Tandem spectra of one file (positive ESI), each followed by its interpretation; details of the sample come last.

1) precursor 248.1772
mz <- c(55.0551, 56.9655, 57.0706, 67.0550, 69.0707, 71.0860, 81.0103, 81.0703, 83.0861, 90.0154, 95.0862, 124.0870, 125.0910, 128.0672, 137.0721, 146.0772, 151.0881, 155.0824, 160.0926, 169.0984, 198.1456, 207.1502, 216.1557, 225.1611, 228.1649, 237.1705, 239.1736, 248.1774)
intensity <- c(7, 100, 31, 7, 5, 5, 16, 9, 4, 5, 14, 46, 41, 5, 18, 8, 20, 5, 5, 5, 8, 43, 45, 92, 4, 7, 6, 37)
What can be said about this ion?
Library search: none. No confident formula. Fragments with one fitting formula: 95.0862 C7H11+, 81.0703 C6H9+, 57.0706 C4H9+. It comes off at 404 s.

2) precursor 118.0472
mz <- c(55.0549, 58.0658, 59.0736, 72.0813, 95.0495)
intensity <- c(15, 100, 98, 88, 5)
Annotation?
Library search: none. No confident formula. Fragments with one fitting formula: 55.0549 C4H7+. It comes off at 349 s.

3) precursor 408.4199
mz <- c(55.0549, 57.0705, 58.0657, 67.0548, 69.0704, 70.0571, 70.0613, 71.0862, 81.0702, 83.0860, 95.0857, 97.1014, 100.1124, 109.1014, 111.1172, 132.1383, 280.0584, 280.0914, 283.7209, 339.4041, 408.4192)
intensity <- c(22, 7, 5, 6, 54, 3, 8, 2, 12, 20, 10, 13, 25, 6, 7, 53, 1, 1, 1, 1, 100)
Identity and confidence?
Ion formula probably C27H54NO+. (p = 0.51). It comes off at 477 s.

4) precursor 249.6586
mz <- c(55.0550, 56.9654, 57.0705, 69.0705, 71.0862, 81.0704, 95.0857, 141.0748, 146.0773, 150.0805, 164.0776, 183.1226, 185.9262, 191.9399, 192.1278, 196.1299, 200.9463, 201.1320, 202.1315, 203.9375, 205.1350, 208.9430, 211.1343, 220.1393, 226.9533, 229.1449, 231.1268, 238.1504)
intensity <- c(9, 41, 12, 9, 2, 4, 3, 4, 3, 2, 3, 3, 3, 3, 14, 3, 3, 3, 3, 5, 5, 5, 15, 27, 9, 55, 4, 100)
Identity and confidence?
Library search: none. No confident formula. It comes off at 321 s.

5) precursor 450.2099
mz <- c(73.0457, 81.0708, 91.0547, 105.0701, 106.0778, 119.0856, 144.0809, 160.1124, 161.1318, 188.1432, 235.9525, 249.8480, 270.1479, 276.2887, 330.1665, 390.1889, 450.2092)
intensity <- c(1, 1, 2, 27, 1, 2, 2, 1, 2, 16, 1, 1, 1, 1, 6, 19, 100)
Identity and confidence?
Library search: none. Ranked ion formulas (unconfirmed): C21H33NNaO8+ (score 0.13, explains 86%). Losses from the precursor: C2H4O2 to 390.1889. Fragments with one fitting formula: 144.0809 C10H10N+, 105.0701 C8H9+, 91.0547 C7H7+. It comes off at 315 s.

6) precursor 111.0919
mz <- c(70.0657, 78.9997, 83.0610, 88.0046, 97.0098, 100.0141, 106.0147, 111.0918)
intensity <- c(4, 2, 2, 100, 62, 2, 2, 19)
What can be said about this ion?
Ion formula probably C6H11N2+. This spectrum alone may not be enough to confirm it. Much of the strong signal is not assigned to this ion. It comes off at 491 s.

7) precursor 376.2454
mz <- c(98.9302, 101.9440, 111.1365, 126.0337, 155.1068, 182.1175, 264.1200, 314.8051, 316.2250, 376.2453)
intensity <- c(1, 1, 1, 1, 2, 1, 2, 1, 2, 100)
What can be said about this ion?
Fragment formulas: 316.2250 C18H31NNaO2+, 264.1200 C12H19NNaO4+. Ion formula probably C20H35NNaO4+. (p = 0.74). It comes off at 435 s.
Candidates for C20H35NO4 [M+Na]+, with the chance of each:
- 12% CCCCCCCCCC(=O)OC1CC2CC(OC(C)=O)C(C1)N2C
- 88% none of these

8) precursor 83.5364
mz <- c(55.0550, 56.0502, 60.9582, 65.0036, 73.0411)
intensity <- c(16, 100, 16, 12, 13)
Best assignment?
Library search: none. No confident formula. It comes off at 234 s.

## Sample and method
Mass spectrometer: Q Exactive Plus
Run details: material: backyard soil; extract: methanol/dichloromethane/ethyl acetate/acetonitrile 1:1:1:1; state: NC; method: C18 reverse phase, positive mode, Q Exactive Plus; setting: city: Wilmington
Title: Universtiy of Oklahoma USA soils 2019
Keywords: soil, citizen science
MassIVE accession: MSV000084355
